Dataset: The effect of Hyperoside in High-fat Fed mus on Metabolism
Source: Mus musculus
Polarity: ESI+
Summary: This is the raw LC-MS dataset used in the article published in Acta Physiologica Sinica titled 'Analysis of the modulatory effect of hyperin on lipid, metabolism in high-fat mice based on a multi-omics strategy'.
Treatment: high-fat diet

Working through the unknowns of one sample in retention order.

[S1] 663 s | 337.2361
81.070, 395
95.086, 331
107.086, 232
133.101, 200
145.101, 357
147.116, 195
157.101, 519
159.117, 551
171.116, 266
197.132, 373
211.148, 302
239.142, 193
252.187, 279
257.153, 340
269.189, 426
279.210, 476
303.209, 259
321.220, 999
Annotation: Ion formula probably C20H33O4+. Confidence 0.54.
Peak formulas, by exact mass: 269.189 C19H25O+ (CH8O3 lost) | 257.153 C17H21O2+ (C3H12O2 lost) | 252.187 C19H24+• | 239.142 C17H19O+ (C3H14O3 lost) | 171.116 C13H15+ | 159.117 C12H15+ | 157.101 C12H13+ | 147.116 C11H15+ | 145.101 C11H13+ | 133.101 C10H13+ | 107.086 C8H11+ | 95.086 C7H11+ | 81.070 C6H9+

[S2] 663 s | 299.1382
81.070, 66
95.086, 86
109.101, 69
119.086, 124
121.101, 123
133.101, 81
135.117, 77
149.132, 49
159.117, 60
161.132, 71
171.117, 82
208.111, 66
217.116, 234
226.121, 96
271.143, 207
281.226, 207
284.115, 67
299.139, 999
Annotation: Ion formula probably C17H19N2O3+. This spectrum alone may not be enough to confirm it. Confidence 0.68.
Peak formulas, by exact mass: 299.139 C17H19N2O3+ precursor | 284.115 C16H16N2O3+• | 271.143 C16H19N2O2+ (CO lost) | 208.111 C15H14N+ (C2H5NO3 lost) | 171.117 C13H15+ | 159.117 C12H15+ | 135.117 C10H15+ | 133.101 C10H13+ | 121.101 C9H13+ | 119.086 C9H11+ | 109.101 C8H13+ | 95.086 C7H11+ | 81.070 C6H9+

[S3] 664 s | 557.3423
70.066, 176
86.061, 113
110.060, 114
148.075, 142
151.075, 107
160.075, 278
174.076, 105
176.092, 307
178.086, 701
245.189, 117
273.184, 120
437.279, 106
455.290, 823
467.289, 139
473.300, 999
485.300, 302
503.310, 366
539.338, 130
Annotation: Ion C28H49N2O9+, likely [M+H]+ of C28H48N2O9; structure open. Confidence 0.70.
Peak formulas, by exact mass: 503.310 C28H43N2O6+ (3 H2O lost) | 485.300 C28H41N2O5+ (H8O4 lost) | 473.300 C27H41N2O5+ (CH8O4 lost) | 467.289 C28H39N2O4+ (H10O5 lost) | 455.290 C27H39N2O4+ | 437.279 C27H37N2O3+ | 273.184 C18H25O2+ | 245.189 C17H25O+ | 178.086 C10H12NO2+ | 176.092 C7H14NO4+ | 174.076 C7H12NO4+ | 160.075 C10H10NO+ | 151.075 C9H11O2+ | 148.075 C9H10NO+ | 110.060 C6H8NO+ | 86.061 C4H8NO+ | 70.066 C4H8N+

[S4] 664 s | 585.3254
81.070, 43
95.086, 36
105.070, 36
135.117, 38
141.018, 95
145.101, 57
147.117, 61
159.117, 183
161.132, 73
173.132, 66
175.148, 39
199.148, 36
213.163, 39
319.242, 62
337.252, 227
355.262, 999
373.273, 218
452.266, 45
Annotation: Ion C30H49O11+, likely [M+H]+ of C30H48O11; structure open. Likely class: Steroids and steroid derivatives. Confidence 0.71.
Ranked candidates for C30H48O11 [M+H]+: hyocholate 6-O-(beta-glucuronate), CC(CCC(=O)O)C1CCC2C3C(O)C(OC4OC(C(=O)O)C(O)C(O)C4O)C4CC(O)CCC4(C)C3CCC12C 0.08 | CC(CCC(=O)O)C1CCC2C3C(OC4OC(C(=O)O)C(O)C(O)C4O)C(O)C4CC(O)CCC4(C)C3CCC12C 0.06 | not listed 0.86
Peak formulas, by exact mass: 373.273 C24H37O3+ | 355.262 C24H35O2+ | 319.242 C24H31+ | 173.132 C13H17+ | 161.132 C12H17+ | 159.117 C12H15+ | 147.117 C11H15+ | 145.101 C11H13+ | 141.018 C6H5O4+ | 81.070 C6H9+

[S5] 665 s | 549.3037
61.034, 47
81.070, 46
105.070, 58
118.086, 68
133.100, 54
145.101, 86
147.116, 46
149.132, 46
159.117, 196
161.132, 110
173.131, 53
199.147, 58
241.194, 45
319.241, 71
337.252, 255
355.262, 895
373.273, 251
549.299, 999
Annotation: Mass differences fit C6H8O6 to 373.273. Fragments with one fitting formula: 161.132 C12H17+, 159.117 C12H15+, 149.132 C11H17+, 145.101 C11H13+, 118.086 C5H12NO2+, 105.070 C8H9+, 81.070 C6H9+. No confident formula. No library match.

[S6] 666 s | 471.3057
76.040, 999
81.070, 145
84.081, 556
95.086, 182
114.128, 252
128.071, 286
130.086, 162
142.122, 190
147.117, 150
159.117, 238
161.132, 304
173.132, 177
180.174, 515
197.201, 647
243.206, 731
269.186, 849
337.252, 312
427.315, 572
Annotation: Fragments with one fitting formula: 173.132 C13H17+, 161.132 C12H17+, 159.117 C12H15+, 147.117 C11H15+, 142.122 C8H16NO+, 130.086 C6H12NO2+, 128.071 C6H10NO2+, 114.128 C7H16N+, 95.086 C7H11+, 84.081 C5H10N+. Possible markers: 84.081 (lysine or pipecolate immonium). No confident formula. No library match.

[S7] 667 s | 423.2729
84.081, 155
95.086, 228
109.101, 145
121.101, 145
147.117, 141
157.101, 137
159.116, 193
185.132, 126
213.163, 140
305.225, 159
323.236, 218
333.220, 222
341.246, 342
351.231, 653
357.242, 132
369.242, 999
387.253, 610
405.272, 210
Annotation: Mass differences fit 2 H2O to 387.253, 3 H2O to 369.242. Fragments with one fitting formula: 159.116 C12H15+, 157.101 C12H13+, 147.117 C11H15+, 121.101 C9H13+, 109.101 C8H13+, 95.086 C7H11+. No confident formula. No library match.

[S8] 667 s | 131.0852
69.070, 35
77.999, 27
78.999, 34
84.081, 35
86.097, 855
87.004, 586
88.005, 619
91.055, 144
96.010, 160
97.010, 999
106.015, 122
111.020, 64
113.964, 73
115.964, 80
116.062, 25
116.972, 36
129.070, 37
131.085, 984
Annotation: Fragments with one fitting formula: 91.055 C7H7+. No confident formula. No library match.

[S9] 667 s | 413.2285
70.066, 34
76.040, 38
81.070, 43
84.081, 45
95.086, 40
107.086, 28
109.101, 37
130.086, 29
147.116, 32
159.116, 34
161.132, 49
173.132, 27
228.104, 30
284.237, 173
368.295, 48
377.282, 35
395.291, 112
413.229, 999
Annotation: Fragments with one fitting formula: 173.132 C13H17+, 161.132 C12H17+, 159.116 C12H15+, 147.116 C11H15+, 130.086 C6H12NO2+, 109.101 C8H13+, 107.086 C8H11+, 95.086 C7H11+, 84.081 C5H10N+. Possible markers: 84.081 (lysine or pipecolate immonium). No confident formula. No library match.

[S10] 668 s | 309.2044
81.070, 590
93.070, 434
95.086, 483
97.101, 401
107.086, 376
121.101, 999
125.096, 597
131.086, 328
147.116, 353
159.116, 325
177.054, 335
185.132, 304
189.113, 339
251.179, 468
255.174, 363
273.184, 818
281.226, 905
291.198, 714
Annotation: Mass differences fit 2 H2O to 273.184, 3 H2O to 255.174. Fragments with one fitting formula: 159.116 C12H15+, 147.116 C11H15+, 131.086 C10H11+, 125.096 C8H13O+, 121.101 C9H13+, 107.086 C8H11+, 97.101 C7H13+, 95.086 C7H11+, 93.070 C7H9+, 81.070 C6H9+. No confident formula. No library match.

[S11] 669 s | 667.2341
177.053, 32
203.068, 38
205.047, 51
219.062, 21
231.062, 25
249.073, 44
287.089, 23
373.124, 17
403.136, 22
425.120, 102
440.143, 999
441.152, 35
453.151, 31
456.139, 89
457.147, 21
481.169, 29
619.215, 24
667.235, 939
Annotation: [M+Na]+ of C33H40O13; a weak lead is COc1cc(C(O)C(CO)Oc2c(OC)cc(C3OCC4C(c5cc(OC)c(O)c(OC)c5)OCC34)cc2OC)cc(OC)c1O or something close to it. Likely class: Furanoid lignans. Confidence 0.52.
Ranked candidates for C33H40O13 [M+Na]+: COc1cc(C(O)C(CO)Oc2c(OC)cc(C3OCC4C(c5cc(OC)c(O)c(OC)c5)OCC34)cc2OC)cc(OC)c1O 0.23 | COc1cc(C2OCC3C(c4cc(OC)c(OC(CO)C(O)c5ccc(OC)c(O)c5OC)c(OC)c4)OCC23)cc(OC)c1O 0.13 | not listed 0.64
Peak formulas, by exact mass: 667.235 C33H40NaO13+ precursor | 440.143 C22H25NaO8+• | 425.120 C21H22NaO8+ | 249.073 C11H14NaO5+ | 205.047 C9H10NaO4+

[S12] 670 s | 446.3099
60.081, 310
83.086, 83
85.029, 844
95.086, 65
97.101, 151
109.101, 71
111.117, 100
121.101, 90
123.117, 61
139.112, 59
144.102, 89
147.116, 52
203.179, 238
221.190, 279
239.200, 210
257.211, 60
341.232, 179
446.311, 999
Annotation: Tentatively the lipid CAR 16:1;O3 (C23H43NO7, [M+H]+). Confidence 0.58.
Peak formulas, by exact mass: 446.311 C23H44NO7+ precursor | 341.232 C19H33O5+ | 257.211 C15H29O3+ | 239.200 C15H27O2+ | 221.190 C15H25O+ | 203.179 C15H23+ | 147.116 C11H15+ | 144.102 C7H14NO2+ | 139.112 C9H15O+ | 123.117 C9H15+ | 121.101 C9H13+ | 111.117 C8H15+ | 109.101 C8H13+ | 97.101 C7H13+ | 95.086 C7H11+ | 85.029 C4H5O2+ | 83.086 C6H11+ | 60.081 C3H10N+

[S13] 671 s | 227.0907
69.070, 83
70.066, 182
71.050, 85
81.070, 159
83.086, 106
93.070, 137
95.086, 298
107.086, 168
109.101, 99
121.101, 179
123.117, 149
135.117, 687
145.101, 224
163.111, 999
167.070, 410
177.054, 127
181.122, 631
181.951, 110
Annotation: Mass differences fit C2H4O2 to 167.070. Fragments with one fitting formula: 123.117 C9H15+, 121.101 C9H13+, 109.101 C8H13+, 107.086 C8H11+, 95.086 C7H11+, 93.070 C7H9+, 83.086 C6H11+, 81.070 C6H9+. No confident formula. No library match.

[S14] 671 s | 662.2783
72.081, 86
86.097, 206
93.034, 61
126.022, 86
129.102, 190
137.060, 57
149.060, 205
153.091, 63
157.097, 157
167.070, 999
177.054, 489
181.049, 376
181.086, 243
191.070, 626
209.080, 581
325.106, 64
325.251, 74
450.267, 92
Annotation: Ion formula probably C33H44NO13+. Confidence 0.54.
Peak formulas, by exact mass: 325.106 C19H17O5+ | 209.080 C11H13O4+ | 191.070 C11H11O3+ | 181.086 C10H13O3+ | 181.049 C9H9O4+ | 177.054 C10H9O3+ | 167.070 C9H11O3+ | 153.091 C9H13O2+ | 149.060 C9H9O2+ | 137.060 C8H9O2+ | 93.034 C6H5O+

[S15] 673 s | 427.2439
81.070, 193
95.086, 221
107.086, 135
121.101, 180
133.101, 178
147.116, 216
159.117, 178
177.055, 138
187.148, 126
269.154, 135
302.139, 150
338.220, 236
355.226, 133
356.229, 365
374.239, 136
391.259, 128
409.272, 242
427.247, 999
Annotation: Fragments with one fitting formula: 159.117 C12H15+, 147.116 C11H15+, 133.101 C10H13+, 121.101 C9H13+, 107.086 C8H11+, 95.086 C7H11+, 81.070 C6H9+. No confident formula. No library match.

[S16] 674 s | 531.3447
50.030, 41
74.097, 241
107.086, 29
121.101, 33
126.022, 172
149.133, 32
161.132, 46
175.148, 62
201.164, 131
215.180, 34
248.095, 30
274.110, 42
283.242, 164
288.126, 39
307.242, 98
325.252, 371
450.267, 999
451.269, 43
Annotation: Ion formula probably C27H51N2O6S+. Confidence 0.63.
Ranked candidates for C27H47NO6S [M+NH4]+: COC1CCC2(C)C(C1)CC(O)C1C2CCC2(C)C(C(C)CCC(=O)NCCS(=O)(=O)O)CCC12 0.14 | COC1CC2CC(O)CCC2(C)C2CCC3(C)C(C(C)CCC(=O)NCCS(=O)(=O)O)CCC3C12 0.08 | CC(CCC(=O)NCCS(=O)(=O)O)C1CCC2C3CCC4CC(O)CC(C)C4(C)C3CC(O)C12C 0.06 | CC(CC(C)C1CCC2C3C(O)CC4CC(O)CCC4(C)C3CCC12C)C(=O)NCCS(=O)(=O)O 0.06 | not listed 0.66
Peak formulas, by exact mass: 450.267 C25H40NO4S+ (C2H11NO2 lost) | 307.242 C15H35N2O2S+ | 283.242 C21H31+ | 274.110 C12H20NO4S+ | 201.164 C15H21+ | 175.148 C13H19+ | 161.132 C12H17+ | 126.022 C2H8NO3S+ | 74.097 C4H12N+

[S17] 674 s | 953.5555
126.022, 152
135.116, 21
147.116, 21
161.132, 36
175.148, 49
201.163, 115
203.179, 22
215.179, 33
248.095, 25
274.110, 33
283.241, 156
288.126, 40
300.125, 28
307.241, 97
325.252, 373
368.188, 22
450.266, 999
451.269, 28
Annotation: Ion formula probably C50H85N2O11S2+. Another ion of the same compound would help confirm this. Confidence 0.89.
Peak formulas, by exact mass: 450.266 C25H40NO4S+ | 325.252 C23H33O+ | 283.241 C21H31+ | 201.163 C15H21+ | 175.148 C13H19+ | 126.022 C2H8NO3S+

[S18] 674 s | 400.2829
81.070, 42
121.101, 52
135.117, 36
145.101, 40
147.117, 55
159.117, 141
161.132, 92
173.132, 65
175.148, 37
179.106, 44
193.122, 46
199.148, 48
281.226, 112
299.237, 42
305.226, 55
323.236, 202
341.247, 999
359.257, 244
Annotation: Ion formula probably C25H38NO3+. Confidence 0.53.
Peak formulas, by exact mass: 359.257 C23H35O3+ (C2H3N lost) | 341.247 C23H33O2+ (C2H5NO lost) | 323.236 C23H31O+ (C2H7NO2 lost) | 305.226 C23H29+ (C2H9NO3 lost) | 299.237 C21H31O+ | 281.226 C21H29+ | 199.148 C15H19+ | 193.122 C12H17O2+ | 179.106 C11H15O2+ | 173.132 C13H17+ | 161.132 C12H17+ | 159.117 C12H15+ | 147.117 C11H15+ | 121.101 C9H13+ | 81.070 C6H9+

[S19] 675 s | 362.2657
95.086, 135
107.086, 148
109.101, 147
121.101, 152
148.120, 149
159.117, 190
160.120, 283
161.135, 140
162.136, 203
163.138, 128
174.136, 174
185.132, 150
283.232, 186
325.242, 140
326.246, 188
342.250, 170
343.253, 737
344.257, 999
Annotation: Mass differences fit H2O to 344.257, 2 H2O to 326.246. Fragments with one fitting formula: 159.117 C12H15+, 121.101 C9H13+, 109.101 C8H13+, 107.086 C8H11+, 95.086 C7H11+. No confident formula. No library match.

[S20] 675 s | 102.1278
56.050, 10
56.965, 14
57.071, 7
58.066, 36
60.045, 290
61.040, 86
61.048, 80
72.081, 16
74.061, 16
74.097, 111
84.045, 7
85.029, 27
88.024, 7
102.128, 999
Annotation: Ion formula C6H16N+; adduct and structure open.

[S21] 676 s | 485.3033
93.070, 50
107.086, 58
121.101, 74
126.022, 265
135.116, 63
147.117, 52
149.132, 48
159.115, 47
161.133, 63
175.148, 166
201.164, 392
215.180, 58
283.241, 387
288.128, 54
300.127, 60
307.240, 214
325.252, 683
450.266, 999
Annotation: Ion C25H45N2O5S+, likely [M+NH4]+ of C25H41NO5S; structure open. Likely class: Steroids and steroid derivatives. Confidence 0.82.
Ranked candidates: CC(CC(=O)NCCS(=O)(=O)O)C1CCC2C3CC=C4CC(O)CCC4(C)C3CCC12C as [M+NH4]+ (in silico) 0.22 | CC12CCC3C(C(N)CC4CC(O)CCC43C)C1CCC2CCCC(=O)NCCS(=O)(=O)O as [M+H]+ 0.03 | not listed 0.75
Peak formulas, by exact mass: 450.266 C25H40NO4S+ (H2O + NH3 lost) | 325.252 C23H33O+ | 300.127 C14H22NO4S+ | 283.241 C21H31+ | 215.180 C16H23+ | 201.164 C15H21+ | 175.148 C13H19+ | 161.133 C12H17+ | 149.132 C11H17+ | 147.117 C11H15+ | 135.116 C10H15+ | 126.022 C2H8NO3S+ | 121.101 C9H13+ | 107.086 C8H11+ | 93.070 C7H9+

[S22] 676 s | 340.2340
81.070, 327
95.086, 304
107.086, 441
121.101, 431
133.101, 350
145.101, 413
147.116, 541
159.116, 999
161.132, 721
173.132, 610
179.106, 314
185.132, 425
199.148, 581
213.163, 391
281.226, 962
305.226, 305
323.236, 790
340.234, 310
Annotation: Fragments with one fitting formula: 173.132 C13H17+, 161.132 C12H17+, 159.116 C12H15+, 147.116 C11H15+, 145.101 C11H13+, 133.101 C10H13+, 121.101 C9H13+, 107.086 C8H11+, 95.086 C7H11+, 81.070 C6H9+. No confident formula. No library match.

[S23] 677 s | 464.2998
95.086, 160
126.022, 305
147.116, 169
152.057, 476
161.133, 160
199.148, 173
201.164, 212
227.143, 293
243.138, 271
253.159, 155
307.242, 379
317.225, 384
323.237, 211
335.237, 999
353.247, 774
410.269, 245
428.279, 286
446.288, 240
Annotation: Ion C26H42NO6+, likely [M+H]+ of C26H41NO6; structure open. Likely class: Steroids and steroid derivatives. Confidence 0.89.
Ranked candidates for C26H41NO6 [M+H]+: CC(CCC(=O)NCC(=O)O)C1CCC2C3C(O)CC4CC(O)CCC4(C)C3CC(=O)C12C (in silico) 0.12 | not listed 0.88
Peak formulas, by exact mass: 428.279 C26H38NO4+ (2 H2O lost) | 410.269 C26H36NO3+ (3 H2O lost) | 353.247 C24H33O2+ | 335.237 C24H31O+ | 323.237 C23H31O+ | 307.242 C23H31+ | 253.159 C18H21O+ | 243.138 C16H19O2+ | 227.143 C16H19O+ | 201.164 C15H21+ | 199.148 C15H19+ | 161.133 C12H17+ | 147.116 C11H15+ | 95.086 C7H11+

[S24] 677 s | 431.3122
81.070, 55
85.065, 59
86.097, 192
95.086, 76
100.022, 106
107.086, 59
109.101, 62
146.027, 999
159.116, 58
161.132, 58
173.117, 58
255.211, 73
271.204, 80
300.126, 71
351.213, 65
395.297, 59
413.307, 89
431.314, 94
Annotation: Fragments with one fitting formula: 173.117 C9H17O3+, 161.132 C12H17+, 159.116 C12H15+, 109.101 C8H13+, 107.086 C8H11+, 95.086 C7H11+, 86.097 C5H12N+, 85.065 C5H9O+, 81.070 C6H9+. Possible markers: 86.097 (leucine or isoleucine immonium). No confident formula. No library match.

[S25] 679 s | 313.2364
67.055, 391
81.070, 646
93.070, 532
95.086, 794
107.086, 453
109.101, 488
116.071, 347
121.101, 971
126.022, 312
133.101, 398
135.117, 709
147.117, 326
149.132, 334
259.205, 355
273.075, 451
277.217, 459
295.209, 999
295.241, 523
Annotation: Ion formula C18H33O4+; adduct and structure open. Confidence 1.00.
Peak formulas, by exact mass: 277.217 C18H29O2+ (2 H2O lost) | 259.205 C18H27O+ (3 H2O lost) | 149.132 C11H17+ | 147.117 C11H15+ | 135.117 C10H15+ | 133.101 C10H13+ | 121.101 C9H13+ | 109.101 C8H13+ | 107.086 C8H11+ | 95.086 C7H11+ | 93.070 C7H9+ | 81.070 C6H9+ | 67.055 C5H7+
